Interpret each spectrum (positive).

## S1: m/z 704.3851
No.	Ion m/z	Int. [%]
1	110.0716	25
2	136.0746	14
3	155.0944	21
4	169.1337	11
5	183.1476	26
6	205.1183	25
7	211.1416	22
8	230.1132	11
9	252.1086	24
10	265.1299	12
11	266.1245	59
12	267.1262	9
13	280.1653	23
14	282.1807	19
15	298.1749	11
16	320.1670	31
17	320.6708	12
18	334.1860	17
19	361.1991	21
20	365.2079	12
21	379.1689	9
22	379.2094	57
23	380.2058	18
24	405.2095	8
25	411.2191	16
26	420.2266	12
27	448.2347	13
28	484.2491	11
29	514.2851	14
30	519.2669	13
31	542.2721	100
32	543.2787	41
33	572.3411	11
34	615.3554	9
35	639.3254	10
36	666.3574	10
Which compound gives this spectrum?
Neutral losses: C5H8O4 to 572.3411. Small ions: 169.1337 C9H17N2O+. Elutes at 3.6 min.

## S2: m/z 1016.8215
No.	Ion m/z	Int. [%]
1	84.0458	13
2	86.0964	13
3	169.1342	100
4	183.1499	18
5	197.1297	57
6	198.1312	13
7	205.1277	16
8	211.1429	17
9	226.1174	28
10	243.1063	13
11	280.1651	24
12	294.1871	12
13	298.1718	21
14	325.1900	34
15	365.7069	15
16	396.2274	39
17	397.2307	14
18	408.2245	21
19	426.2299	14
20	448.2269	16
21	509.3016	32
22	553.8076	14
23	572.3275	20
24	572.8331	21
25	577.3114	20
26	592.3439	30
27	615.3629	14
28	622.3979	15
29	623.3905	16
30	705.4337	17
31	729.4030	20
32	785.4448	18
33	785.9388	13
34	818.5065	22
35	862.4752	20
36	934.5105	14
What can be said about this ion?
Small ions: 169.1342 C9H17N2O+, 86.0964 C5H12N+. Elutes at 4.8 min.

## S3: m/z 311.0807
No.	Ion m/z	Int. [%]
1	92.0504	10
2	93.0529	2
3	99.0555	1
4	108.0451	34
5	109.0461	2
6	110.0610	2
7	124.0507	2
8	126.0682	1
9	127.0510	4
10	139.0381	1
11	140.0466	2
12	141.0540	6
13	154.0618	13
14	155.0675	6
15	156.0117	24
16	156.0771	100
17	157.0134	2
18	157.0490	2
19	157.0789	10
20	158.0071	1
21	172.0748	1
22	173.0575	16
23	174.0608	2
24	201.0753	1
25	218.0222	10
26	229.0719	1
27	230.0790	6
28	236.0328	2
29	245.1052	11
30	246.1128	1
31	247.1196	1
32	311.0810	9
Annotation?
[M+H]+ of C12H14N4O4S, probably Sulfadimethoxine, COc1cc(NS(=O)(=O)c2ccc(N)cc2)nc(OC)n1. Elutes at 3.9 min.
Peak assignments: 311.0810 precursor; 218.0222 C6H8N3O4S+ from *S(=O)(=O)Nc1cc(OC)nc(OC)n1; 173.0575 C9H7N3O+•; 156.0771 C6H10N3O2+ from *Nc1cc(OC)nc(OC)n1; 156.0117 C6H6NO2S+ from *S(=O)(=O)c1ccc(N)cc1; 154.0618 C6H8N3O2+ from *Nc1cc(OC)nc(OC)n1; 141.0540 C7H9O3+; 108.0451 C6H6NO+; 92.0504 C6H6N+ from *c1ccc(N)cc1
Possible structures for C12H14N4O4S [M+H]+ (probability): 0.78 Sulfadimethoxine, COc1cc(NS(=O)(=O)c2ccc(N)cc2)nc(OC)n1; 0.09 sulphamoprine, COc1cc(OC)nc(NS(=O)(=O)c2ccc(N)cc2)n1; 0.05 Sulfadoxine, COc1ncnc(NS(=O)(=O)c2ccc(N)cc2)c1OC; 0.08 none of these

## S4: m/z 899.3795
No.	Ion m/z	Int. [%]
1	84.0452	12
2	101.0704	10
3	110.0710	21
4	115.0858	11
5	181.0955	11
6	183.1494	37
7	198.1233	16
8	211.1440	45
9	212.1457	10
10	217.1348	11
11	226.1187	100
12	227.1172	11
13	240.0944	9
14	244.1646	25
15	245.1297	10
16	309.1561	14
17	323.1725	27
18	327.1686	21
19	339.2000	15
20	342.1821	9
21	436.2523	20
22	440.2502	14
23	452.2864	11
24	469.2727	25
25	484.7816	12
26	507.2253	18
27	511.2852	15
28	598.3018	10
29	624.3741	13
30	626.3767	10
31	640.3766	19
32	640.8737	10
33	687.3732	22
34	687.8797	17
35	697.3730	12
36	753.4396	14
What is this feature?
Small ions: 115.0858 C5H11N2O+, 110.0710 C5H8N3+, 101.0704 C4H9N2O+, 84.0452 C4H6NO+. Elutes at 5.0 min.

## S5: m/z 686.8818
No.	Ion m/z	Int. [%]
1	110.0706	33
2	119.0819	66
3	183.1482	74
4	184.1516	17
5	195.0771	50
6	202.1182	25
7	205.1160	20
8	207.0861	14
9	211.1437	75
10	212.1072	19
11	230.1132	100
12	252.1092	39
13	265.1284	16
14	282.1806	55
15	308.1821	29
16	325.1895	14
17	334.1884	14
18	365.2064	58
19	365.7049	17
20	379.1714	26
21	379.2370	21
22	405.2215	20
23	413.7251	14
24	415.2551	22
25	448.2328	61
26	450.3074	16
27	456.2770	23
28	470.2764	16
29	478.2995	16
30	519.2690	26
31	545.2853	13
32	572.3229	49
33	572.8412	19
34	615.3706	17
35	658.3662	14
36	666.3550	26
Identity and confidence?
Small ions: 110.0706 C5H8N3+. Elutes at 3.4 min.

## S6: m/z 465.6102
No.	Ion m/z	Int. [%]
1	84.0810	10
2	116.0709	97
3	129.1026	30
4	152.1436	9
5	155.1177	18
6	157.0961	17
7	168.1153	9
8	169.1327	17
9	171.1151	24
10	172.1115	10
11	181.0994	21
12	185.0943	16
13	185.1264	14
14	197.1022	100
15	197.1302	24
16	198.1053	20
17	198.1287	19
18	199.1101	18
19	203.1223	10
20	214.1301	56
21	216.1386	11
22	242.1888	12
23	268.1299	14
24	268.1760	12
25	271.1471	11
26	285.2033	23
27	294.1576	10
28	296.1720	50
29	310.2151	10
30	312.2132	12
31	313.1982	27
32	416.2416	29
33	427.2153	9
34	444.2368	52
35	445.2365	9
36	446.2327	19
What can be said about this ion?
Small ions: 172.1115 C12H14N+, 152.1436 C10H18N+, 129.1026 C6H13N2O+, 116.0709 C5H10NO2+, 84.0810 C5H10N+. Elutes at 3.4 min.

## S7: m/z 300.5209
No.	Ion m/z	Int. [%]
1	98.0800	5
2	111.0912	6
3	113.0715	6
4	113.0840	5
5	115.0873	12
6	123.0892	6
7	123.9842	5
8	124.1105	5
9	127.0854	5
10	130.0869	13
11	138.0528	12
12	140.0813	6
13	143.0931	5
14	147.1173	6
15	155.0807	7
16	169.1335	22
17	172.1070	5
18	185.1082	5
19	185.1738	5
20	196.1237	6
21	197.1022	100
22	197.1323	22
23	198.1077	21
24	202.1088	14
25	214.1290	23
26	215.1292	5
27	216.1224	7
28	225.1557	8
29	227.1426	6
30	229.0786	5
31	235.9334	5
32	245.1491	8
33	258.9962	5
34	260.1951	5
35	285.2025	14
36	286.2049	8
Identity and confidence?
No confident match or formula. Elutes at 2.9 min.

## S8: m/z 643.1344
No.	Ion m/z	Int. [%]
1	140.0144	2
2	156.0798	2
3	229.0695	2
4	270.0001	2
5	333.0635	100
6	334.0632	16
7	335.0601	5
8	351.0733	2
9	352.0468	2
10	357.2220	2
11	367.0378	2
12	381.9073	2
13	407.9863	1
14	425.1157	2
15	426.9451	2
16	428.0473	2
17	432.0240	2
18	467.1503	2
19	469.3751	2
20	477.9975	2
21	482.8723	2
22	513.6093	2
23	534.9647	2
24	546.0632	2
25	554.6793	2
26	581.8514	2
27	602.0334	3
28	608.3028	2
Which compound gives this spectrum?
Best ion formula, uncertain: C24H28N8NaO8S2+. Elutes at 3.9 min.

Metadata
Organism: Homo sapiens
Instrument: maXis
Method: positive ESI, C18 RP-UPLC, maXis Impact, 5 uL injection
Extract: methanol-water (4:1)
Material: breast milk
Clinical group: healthy
